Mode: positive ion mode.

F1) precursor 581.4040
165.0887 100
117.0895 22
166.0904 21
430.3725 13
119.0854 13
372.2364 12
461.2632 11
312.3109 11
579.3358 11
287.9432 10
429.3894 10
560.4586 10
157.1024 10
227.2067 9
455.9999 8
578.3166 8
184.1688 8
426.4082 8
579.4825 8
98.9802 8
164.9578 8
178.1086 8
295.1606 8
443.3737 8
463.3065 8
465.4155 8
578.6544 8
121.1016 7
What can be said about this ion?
By mass alone: 121.1016 C9H13+, 119.0854 C9H11+. No confident formula. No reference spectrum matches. RT 8.8 min.

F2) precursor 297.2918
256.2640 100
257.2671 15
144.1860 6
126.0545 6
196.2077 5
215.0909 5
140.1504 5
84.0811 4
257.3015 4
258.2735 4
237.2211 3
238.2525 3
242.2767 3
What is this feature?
Ranked ion formulas (unconfirmed): C18H37N2O+, score 0.16. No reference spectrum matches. RT 7.8 min.

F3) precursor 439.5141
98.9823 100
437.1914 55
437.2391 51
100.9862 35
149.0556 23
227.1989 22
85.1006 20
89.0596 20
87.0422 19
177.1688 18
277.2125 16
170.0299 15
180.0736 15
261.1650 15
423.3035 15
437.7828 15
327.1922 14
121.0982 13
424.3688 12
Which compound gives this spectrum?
By mass alone: 89.0596 C4H9O2+, 85.1006 C6H13+. Possible markers: 89.0596 (polyethylene glycol unit). No confident formula. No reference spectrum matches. RT 9.8 min.

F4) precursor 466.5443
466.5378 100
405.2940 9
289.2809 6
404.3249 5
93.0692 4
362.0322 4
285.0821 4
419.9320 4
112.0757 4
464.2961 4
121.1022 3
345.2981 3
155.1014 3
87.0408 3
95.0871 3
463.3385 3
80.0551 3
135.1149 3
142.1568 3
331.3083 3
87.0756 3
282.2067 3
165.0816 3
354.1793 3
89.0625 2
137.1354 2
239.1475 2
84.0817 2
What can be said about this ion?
By mass alone: 112.0757 C6H10NO+, 93.0692 C7H9+. No confident formula. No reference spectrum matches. RT 7.7 min.

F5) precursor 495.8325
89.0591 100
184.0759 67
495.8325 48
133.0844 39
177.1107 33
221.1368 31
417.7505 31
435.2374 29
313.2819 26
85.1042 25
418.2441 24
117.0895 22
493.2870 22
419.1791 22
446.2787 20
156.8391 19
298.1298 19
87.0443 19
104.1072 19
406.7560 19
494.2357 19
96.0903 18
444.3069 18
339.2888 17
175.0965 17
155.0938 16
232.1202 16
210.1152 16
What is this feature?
By mass alone: 104.1072 C5H14NO+, 89.0591 C4H9O2+, 87.0443 C4H7O2+. Possible markers: 104.1072 (choline), 89.0591 (polyethylene glycol unit). No confident formula. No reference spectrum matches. RT 5.8 min.

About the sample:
Source: Homo sapiens
Mass spectrometer: maXis impact HD
Method: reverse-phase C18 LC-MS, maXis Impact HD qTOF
Extract: 90% ethanol-water
Material: stool (fecal swab)
Project: American Gut Phase 1 - Metabolomics
Keywords: human, stool, fecal, metabolome
Accession: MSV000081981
